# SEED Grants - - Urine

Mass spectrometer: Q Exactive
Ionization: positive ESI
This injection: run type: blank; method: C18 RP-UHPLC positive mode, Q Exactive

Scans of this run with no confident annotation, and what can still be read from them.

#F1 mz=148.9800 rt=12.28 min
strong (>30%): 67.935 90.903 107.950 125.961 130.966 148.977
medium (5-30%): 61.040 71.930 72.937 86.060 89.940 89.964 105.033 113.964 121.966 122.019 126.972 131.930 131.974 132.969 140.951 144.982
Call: Reads as inorganic or metal-containing ion.

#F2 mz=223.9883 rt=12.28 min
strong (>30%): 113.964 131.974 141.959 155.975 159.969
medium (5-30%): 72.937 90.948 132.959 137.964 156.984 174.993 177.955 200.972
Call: Reads as inorganic or metal-containing ion.

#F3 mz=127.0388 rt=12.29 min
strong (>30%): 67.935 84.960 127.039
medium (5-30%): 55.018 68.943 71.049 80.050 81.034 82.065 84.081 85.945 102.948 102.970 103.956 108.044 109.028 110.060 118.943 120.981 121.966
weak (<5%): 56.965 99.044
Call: Mass differences fit H2O to 109.028, CO to 99.044, CH2O2 to 81.034. Small ions: 109.028 C6H5O2+, 99.044 C5H7O2+, 81.034 C5H5O+, 71.049 C4H7O+, 55.018 C3H3O+. No confident formula. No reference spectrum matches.
